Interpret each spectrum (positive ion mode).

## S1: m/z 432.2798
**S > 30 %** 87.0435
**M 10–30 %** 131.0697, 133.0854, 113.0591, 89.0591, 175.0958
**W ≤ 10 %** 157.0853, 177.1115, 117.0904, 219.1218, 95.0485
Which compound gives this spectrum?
[M+NH4]+ of C18H38O10; best candidate, uncertain: Nonaethylene glycol, OCCOCCOCCOCCOCCOCCOCCOCCOCCO. Class: Organooxygen compounds. (p = 0.63). Retention time: 4.1 min.
Peak assignments: 177.1115: C8H17O4+; 175.0958: C8H15O4+; 157.0853: C8H13O3+; 133.0854: C6H13O3+; 131.0697: C6H11O3+; 113.0591: C6H9O2+; 89.0591: C4H9O2+; 87.0435: C4H7O2+
Chance of each structure for C18H38O10 [M+NH4]+: Nonaethylene glycol, OCCOCCOCCOCCOCCOCCOCCOCCOCCO, p=0.63; not listed, p=0.37

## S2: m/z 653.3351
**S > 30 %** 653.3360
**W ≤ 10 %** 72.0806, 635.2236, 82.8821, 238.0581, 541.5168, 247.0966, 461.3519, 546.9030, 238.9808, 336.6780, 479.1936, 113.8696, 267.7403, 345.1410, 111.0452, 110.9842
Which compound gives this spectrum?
Ion formula C28H54NaO15+; adduct and structure open. Another ion of the same compound would help confirm this. Retention time: 4.1 min.

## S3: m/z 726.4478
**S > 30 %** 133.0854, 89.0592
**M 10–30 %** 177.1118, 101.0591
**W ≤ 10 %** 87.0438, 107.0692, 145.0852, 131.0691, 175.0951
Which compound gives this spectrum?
Ion C31H68NO17+, likely [M+NH4]+ of C31H64O17; structure open. (p = 0.80). Retention time: 4.2 min.
Peak assignments: 177.1118: C8H17O4+; 145.0852: C7H13O3+; 133.0854: C6H13O3+; 131.0691: C6H11O3+; 107.0692: C4H11O3+; 101.0591: C5H9O2+; 89.0592: C4H9O2+; 87.0438: C4H7O2+
Chance of each structure for C31H64O17 [M+NH4]+: OCCOCCOCCOCCOCCOCCOCCOCC(O)COCCOCCOCCOCCOCCOCCOCCO (in silico), p=0.07; OCCOCCOCCOCCOCCOCCOCCOCCOCC(O)COCCOCCOCCOCCOCCOCCO (in silico), p=0.03; not listed, p=0.90

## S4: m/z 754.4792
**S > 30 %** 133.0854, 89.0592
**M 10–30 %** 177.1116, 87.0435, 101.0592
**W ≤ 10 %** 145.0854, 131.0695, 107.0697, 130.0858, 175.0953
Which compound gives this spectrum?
Tentatively OCCCOCCOCCOCCOCCOCCOCCOCCOCCOCCOCCOCCOCCOCCOCCOCCO or a related isomer (C33H68O17, [M+NH4]+). (p = 0.51). Retention time: 4.2 min.
Peak assignments: 177.1116: C8H17O4+; 145.0854: C7H13O3+; 133.0854: C6H13O3+; 131.0695: C6H11O3+; 107.0697: C4H11O3+; 101.0592: C5H9O2+; 89.0592: C4H9O2+; 87.0435: C4H7O2+
Chance of each structure for C33H68O17 [M+NH4]+: COCCOCCOCCOCCOCCOCCOCCOCCOCCOCCOCCOCCOCCOCCOCCOCCO, p=0.30; OCCCOCCOCCOCCOCCOCCOCCOCCOCCOCCOCCOCCOCCOCCOCCOCCO, p=0.04; not listed, p=0.66

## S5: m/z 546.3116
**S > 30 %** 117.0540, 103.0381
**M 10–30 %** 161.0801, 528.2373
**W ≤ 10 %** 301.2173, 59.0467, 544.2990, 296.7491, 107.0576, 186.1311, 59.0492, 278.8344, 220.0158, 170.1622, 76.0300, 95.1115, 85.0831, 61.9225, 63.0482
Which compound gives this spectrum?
Ion C23H48NO13+, likely [M+NH4]+ of C23H44O13; structure open. This scan alone may not settle the call. (p = 0.88). Retention time: 4.4 min.
Peak assignments: 161.0801: C7H13O4+; 117.0540: C5H9O3+; 103.0381: C4H7O3+; 59.0492: C3H7O+
Chance of each structure for C23H44O13 [M+NH4]+: COC(=O)CCOCCOCCOCCOCCOCCOCCOCCOCCOCC(=O)OC, p=0.30; COC(=O)CCOCCOCCOCCOCCOCCOCCOCCOCCOCCC(=O)O, p=0.08; COC(=O)COCCOCCOCCOCCOCCOCCOCCOCCOCCOC(C)=O, p=0.04; O=CCOCCOCCOCCOCCOCCOCCOCCOCCOCCOCCC(=O)O, p=0.03; not listed, p=0.55

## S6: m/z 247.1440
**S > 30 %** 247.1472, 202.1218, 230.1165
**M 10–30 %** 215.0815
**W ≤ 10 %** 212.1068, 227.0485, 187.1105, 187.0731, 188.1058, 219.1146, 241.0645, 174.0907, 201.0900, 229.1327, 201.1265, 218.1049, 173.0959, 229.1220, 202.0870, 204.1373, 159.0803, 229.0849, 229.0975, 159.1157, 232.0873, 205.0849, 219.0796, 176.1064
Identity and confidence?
Precursor loses NH3 to 230.1165, H2O + NH3 to 212.1068, CH3NO to 202.1218. Tentative formulas, best first: C14H19N2O2+ (score 0.92, explains 53%). The first would be C14H18N2O2 as [M+H]+. Under C14H19N2O2+: fragment formulas: 230.1165 C14H16NO2+, 229.1327 C14H17N2O+, 212.1068 C14H14NO+, 204.1373 C13H18NO+, 202.1218 C13H16NO+, 201.0900 C13H13O2+, 188.1058 C12H14NO+, 187.1105 C13H15O+, 174.0907 C11H12NO+, 173.0959 C12H13O+, 159.1157 C12H15+, 159.0803 C11H11O+. Retention time: 4.4 min.

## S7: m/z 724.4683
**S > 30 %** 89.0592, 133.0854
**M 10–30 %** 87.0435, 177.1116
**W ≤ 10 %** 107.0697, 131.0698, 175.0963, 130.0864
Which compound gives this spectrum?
Tentative composition C32H70NO16+. (p = 0.59). Retention time: 4.4 min.
Peak assignments: 177.1116: C8H17O4+; 133.0854: C6H13O3+; 131.0698: C6H11O3+; 107.0697: C4H11O3+; 89.0592: C4H9O2+; 87.0435: C4H7O2+
Chance of each structure for C32H66O16 [M+NH4]+: OCCOCCOCCOCCOCCOCCOCCOCCCCOCCOCCOCCOCCOCCOCCOCCO (in silico), p=0.11; CCOCCOCCOCCOCCOCCOCCOCCOCCOCCOCCOCCOCCOCCOCCOCCO, p=0.04; not listed, p=0.85

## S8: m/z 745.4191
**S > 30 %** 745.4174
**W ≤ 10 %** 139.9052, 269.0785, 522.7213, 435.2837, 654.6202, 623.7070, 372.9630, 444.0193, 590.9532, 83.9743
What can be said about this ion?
Tentative composition C32H66NaO17+. Another ion of the same compound would help confirm this. Retention time: 4.6 min.

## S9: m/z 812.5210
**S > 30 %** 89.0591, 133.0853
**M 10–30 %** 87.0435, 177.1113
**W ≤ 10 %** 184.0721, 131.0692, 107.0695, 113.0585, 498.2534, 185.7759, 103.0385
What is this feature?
Ion C36H78NO18+, likely [M+NH4]+ of C36H74O18; structure open. Class: Organooxygen compounds. (p = 0.88). Retention time: 4.7 min.
Peak assignments: 177.1113: C8H17O4+; 133.0853: C6H13O3+; 131.0692: C6H11O3+; 107.0695: C4H11O3+; 89.0591: C4H9O2+; 87.0435: C4H7O2+
Chance of each structure for C36H74O18 [M+NH4]+: CCC(COCCOCCOCCOCCOCCO)(COCCOCCOCCOCCOCCO)COCCOCCOCCOCCOCCO, p=0.30; CCC(COCCOCCOCCOCCO)(COCCOCCOCCOCCO)COCCOCCOCCOCCOCCOCCOCCO (in silico), p=0.05; CCC(CO)(COCCOCCOCCOCCOCCOCCOCCO)COCCOCCOCCOCCOCCOCCOCCOCCO (in silico), p=0.04; not listed, p=0.61

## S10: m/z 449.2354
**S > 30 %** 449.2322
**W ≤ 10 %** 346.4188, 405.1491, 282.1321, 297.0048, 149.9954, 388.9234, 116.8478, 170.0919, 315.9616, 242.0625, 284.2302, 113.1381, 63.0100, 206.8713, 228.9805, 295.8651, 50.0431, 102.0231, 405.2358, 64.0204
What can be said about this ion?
Ion formula C19H38NaO10+; adduct and structure open. Another ion of the same compound would help confirm this. Retention time: 4.7 min.

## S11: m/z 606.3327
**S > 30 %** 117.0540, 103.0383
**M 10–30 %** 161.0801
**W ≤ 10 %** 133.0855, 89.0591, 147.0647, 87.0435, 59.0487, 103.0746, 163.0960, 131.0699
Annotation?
[M+NH4]+ of C25H48O15, probably COC(=O)COCCOCCOCCOCCOCCOCCOCCOCCOCCOCCOCC(=O)O. Class: Carboxylic acids and derivatives. (p = 0.71). Retention time: 4.7 min.
Peak assignments: 161.0801: C7H13O4+ from *CCOCCOCC(=O)OC; 147.0647: C6H11O4+; 133.0855: C6H13O3+; 117.0540: C5H9O3+ from *CCOCC(=O)OC; 103.0746: C5H11O2+; 103.0383: C4H7O3+; 89.0591: C4H9O2+; 87.0435: C4H7O2+; 59.0487: C3H7O+
Chance of each structure for C25H48O15 [M+NH4]+: COC(=O)COCCOCCOCCOCCOCCOCCOCCOCCOCCOCCOCC(=O)O, p=0.71; not listed, p=0.29

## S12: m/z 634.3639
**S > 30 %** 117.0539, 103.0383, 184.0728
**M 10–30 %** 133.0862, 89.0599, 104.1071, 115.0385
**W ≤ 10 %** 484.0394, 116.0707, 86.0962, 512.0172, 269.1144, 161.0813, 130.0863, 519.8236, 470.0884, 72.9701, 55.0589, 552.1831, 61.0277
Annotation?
By mass alone: 161.0813 C8H9N4+, 117.0539 C5H9O3+, 115.0385 C5H7O3+, 103.0383 C4H7O3+, 86.0962 C5H12N+, 61.0277 C2H5O2+. Retention time: 4.7 min.

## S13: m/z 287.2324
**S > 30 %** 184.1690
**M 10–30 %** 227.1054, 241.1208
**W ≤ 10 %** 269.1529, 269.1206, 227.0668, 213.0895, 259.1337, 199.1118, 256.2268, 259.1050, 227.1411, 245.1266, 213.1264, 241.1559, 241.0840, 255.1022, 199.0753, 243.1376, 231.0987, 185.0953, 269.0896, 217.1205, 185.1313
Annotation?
Ion C15H31N2O3+, likely [M+H]+ of C15H30N2O3; structure open. This scan alone may not settle the call. (p = 0.75). Retention time: 4.8 min.
Peak assignments: 184.1690: C11H22NO+

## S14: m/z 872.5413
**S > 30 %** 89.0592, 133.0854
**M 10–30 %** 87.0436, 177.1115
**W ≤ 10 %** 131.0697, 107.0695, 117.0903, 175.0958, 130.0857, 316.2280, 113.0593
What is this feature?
[M+NH4]+ of C38H78O20, probably OCCOCCOCCOCCOCCOCCOCCOCCOCCOCCOCCOCCOCCOCCOCCOCCOCCOCCOCCO. (p = 0.73). Retention time: 4.9 min.
Peak assignments: 177.1115: C8H17O4+ from *CCOCCOCCOCCO; 175.0958: C8H15O4+; 133.0854: C6H13O3+ from *CCOCCOCCO; 131.0697: C6H11O3+; 117.0903: C6H13O2+; 107.0695: C4H11O3+ from *OCCOCCO; 89.0592: C4H9O2+ from *CCOCCO; 87.0436: C4H7O2+
Chance of each structure for C38H78O20 [M+NH4]+: OCCOCCOCCOCCOCCOCCOCCOCCOCCOCCOCCOCCOCCOCCOCCOCCOCCOCCOCCO, p=0.73; not listed, p=0.27

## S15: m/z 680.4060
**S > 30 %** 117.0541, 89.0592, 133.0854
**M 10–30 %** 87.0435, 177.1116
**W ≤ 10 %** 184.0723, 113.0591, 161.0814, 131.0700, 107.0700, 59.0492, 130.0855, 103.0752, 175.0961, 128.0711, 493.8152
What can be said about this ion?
[M+NH4]+ of C29H58O16; best candidate, uncertain: COC(=O)COCCOCCOCCOCCOCCOCCOCCOCCOCCOCCOCCOCCOCCO. (p = 0.66). Retention time: 4.9 min.
Peak assignments: 177.1116: C8H17O4+; 133.0854: C6H13O3+; 131.0700: C6H11O3+; 117.0541: C5H9O3+; 113.0591: C6H9O2+; 107.0700: C4H11O3+; 103.0752: C5H11O2+; 89.0592: C4H9O2+; 87.0435: C4H7O2+; 59.0492: C3H7O+
Chance of each structure for C29H58O16 [M+NH4]+: COC(=O)COCCOCCOCCOCCOCCOCCOCCOCCOCCOCCOCCOCCOCCO, p=0.66; O=C(O)CCOCCOCCOCCOCCOCCOCCOCCOCCOCCOCCOCCOCCOCCO, p=0.03; not listed, p=0.31

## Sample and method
Source given for the study: environmental samples
Mass spectrometer: LTQ Orbitrap Elite
Preparation in this study: Water extracted by PPL solid-phase extraction; aerosol collected on quartz fiber filters and extracted; LC-MS/MS in positive mode on LTQ Orbitrap Elite.
Site: Border Field
Latitude and longitude as deposited: 32.54 N, 117.13 W
Setting: surf zone
Material: seawater or river water
Extract: PPL solid-phase extraction
Method: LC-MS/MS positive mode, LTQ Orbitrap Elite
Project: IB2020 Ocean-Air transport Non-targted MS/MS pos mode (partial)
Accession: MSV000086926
